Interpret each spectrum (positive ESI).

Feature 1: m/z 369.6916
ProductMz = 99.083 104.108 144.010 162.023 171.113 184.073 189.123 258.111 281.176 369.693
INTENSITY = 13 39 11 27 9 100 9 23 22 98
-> By mass alone: 104.108 C5H14NO+. Commonly read as 104.108 (choline), though other structures fit. Eluted at 4.0 min.

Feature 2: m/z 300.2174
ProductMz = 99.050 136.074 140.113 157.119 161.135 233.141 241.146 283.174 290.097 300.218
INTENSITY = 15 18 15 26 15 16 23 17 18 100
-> Ion formula probably C16H30NO4+. A better scan would help confirm this. Eluted at 3.9 min.

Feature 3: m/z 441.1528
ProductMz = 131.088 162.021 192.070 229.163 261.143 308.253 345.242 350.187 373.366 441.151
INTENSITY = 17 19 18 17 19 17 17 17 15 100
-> Ion formula probably C22H26NaO8+. This ion alone may not settle the call. Much of the strong signal is not assigned to this ion. Eluted at 3.7 min.

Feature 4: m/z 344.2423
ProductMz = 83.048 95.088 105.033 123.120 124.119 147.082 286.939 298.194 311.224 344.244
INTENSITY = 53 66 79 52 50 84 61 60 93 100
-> Ion formula probably C18H34NO5+. A better scan would help confirm this. Much of the strong signal is not assigned to this ion. Eluted at 3.9 min.

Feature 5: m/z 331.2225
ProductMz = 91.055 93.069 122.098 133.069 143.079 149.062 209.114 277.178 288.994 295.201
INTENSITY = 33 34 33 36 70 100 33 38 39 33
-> Losses from the precursor: 2 H2O to 295.201. By mass alone: 91.055 C7H7+. Commonly read as 91.055 (benzyl or tropylium), though other structures fit. Eluted at 4.1 min.

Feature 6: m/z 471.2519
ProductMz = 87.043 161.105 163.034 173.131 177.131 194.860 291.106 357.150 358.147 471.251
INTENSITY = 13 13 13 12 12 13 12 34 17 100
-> By mass alone: 87.043 C4H7O2+. Eluted at 4.1 min.

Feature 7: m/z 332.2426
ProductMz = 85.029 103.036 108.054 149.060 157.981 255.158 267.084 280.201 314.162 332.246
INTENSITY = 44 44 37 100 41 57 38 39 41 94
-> By mass alone: 85.029 C4H5O2+. Tentative formulas, best first: C17H34NO5+, score 0.34. Eluted at 3.8 min.

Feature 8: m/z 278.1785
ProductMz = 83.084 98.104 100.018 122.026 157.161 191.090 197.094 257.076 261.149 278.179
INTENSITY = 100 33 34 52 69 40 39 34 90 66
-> Ion formula C13H28NO3S+; adduct and structure open. A better scan would help confirm this. Eluted at 3.8 min.

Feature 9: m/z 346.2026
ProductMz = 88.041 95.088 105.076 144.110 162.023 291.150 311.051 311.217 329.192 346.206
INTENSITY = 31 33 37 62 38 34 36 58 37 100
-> No annotation. Eluted at 3.8 min.

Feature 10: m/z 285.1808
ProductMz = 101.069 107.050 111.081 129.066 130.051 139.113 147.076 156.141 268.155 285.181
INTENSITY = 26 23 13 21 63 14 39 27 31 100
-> Losses from the precursor: NH3 to 268.155. Ion C14H25N2O4+, likely [M+H]+ of C14H24N2O4; structure open. Confidence 0.83. Eluted at 3.7 min.

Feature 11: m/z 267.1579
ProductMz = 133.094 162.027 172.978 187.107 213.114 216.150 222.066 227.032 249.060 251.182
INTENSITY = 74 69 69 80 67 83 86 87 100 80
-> Ion formula probably C15H23O4+. A better scan would help confirm this. Much of the strong signal is not assigned to this ion. Eluted at 3.7 min.

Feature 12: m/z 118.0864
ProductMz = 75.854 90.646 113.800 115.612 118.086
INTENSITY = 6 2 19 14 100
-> Ion formula probably C5H12NO2+. A better scan would help confirm this. Eluted at 3.9 min.

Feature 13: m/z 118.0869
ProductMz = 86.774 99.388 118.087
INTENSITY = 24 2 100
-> Ion formula probably C5H12NO2+. A better scan would help confirm this. Eluted at 4.1 min.

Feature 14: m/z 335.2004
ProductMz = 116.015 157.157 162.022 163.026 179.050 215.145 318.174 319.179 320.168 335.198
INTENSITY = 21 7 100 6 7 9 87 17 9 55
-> Losses from the precursor: NH3 to 318.174. Ion formula probably C15H31N2O4S+. Confidence 0.53. Eluted at 3.7 min.

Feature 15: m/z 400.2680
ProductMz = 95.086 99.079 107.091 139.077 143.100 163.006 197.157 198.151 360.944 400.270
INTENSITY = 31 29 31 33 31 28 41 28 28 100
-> By mass alone: 95.086 C7H11+. Eluted at 3.8 min.

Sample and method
Species: Homo sapiens
MS platform: maXis
Material: skin swab, Armpit
Method: C18 positive ESI, maXis Q-TOF
Time: week 9
Clinical group: healthy
Treatment: personal products resumed
Dataset: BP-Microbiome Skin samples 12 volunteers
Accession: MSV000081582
